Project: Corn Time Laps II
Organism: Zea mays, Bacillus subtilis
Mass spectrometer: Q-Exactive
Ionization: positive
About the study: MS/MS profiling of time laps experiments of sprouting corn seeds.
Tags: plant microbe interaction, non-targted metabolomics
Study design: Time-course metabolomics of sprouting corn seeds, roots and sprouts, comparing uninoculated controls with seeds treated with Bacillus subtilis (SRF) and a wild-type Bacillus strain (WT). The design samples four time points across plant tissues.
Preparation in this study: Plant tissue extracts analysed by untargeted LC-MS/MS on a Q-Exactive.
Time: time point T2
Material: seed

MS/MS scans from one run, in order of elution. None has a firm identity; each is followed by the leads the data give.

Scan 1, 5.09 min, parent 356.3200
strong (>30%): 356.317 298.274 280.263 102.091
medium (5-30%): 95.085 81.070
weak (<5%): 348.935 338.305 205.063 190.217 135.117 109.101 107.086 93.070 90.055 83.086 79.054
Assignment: Low-mass fragments fit 95.085 C7H11+, 81.070 C6H9+. Formula: undetermined. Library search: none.

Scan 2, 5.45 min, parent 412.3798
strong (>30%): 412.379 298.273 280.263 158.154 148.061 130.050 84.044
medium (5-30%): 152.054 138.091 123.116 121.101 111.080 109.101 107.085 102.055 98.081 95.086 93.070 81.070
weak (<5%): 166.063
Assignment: Low-mass fragments fit 130.050 C5H8NO3+, 121.101 C9H13+, 109.101 C8H13+, 107.085 C8H11+, 102.055 C4H8NO2+, 95.086 C7H11+, 93.070 C7H9+, 84.044 C4H6NO+, 81.070 C6H9+. Often a marker: 84.044 (glutamate or glutamine fragment); isomers are possible. Formula: undetermined. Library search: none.

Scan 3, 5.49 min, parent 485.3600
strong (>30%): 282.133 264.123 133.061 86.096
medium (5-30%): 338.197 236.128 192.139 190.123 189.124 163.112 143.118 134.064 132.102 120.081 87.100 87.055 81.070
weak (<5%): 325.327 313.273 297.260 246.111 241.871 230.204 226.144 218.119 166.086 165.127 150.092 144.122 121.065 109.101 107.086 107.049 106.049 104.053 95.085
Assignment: Low-mass fragments fit 120.081 C8H10N+, 87.055 C3H7N2O+, 86.096 C5H12N+, 81.070 C6H9+. Often a marker: 120.081 (phenylalanine immonium), 86.096 (leucine or isoleucine immonium); isomers are possible. Formula: undetermined. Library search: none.

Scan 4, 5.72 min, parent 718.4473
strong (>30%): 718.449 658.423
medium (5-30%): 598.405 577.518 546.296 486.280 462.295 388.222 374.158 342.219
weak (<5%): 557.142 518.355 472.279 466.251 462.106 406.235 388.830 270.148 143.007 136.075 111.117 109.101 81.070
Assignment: Low-mass fragments fit 111.117 C8H15+, 109.101 C8H13+, 81.070 C6H9+. Formula: undetermined. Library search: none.

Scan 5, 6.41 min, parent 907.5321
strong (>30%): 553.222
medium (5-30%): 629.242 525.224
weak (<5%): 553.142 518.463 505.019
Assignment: Best ion formula, uncertain: C55H72N4NaO6+.
Chance of each structure for C55H72N4O6 [M+Na]+: Pheophytin-b, C=Cc1c(C)c2cc3nc(c4c5[nH]c(cc6nc(cc1[nH]2)C(C=O)=C6CC)c(C)c5C(=O)C4C(=O)OC)C(CCC(=O)OCC=C(C)CCCC(C)CCCC(C)CCCC(C)C)C3C, p=30%; something else, p=70%

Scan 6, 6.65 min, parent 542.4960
strong (>30%): 262.252 [C18H32N+]
medium (5-30%): 280.263 [C18H34NO+] 95.086 [C7H11+] 94.065 [C6H8N+] 81.070 [C6H9+]
weak (<5%): 250.253 [C17H32N+] 200.837 126.978 121.101 112.089
Assignment: A weak lead: Cer 36:4;O2, C36H65NO3, [M+H-H2O]+.

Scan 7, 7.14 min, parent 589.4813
strong (>30%): 589.479 [precursor]
medium (5-30%): 333.240 [C21H33O3+]
weak (<5%): 500.165 297.245 247.195 193.910
Assignment: Best ion formula, uncertain: C37H65O5+.

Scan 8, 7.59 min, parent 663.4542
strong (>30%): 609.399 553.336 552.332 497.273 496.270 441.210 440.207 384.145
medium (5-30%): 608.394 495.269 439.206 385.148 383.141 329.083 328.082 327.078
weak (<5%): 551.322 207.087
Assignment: Best ion formula, uncertain: C42H64O4P+. Some main peaks are unassigned, so the spectrum may be mixed.
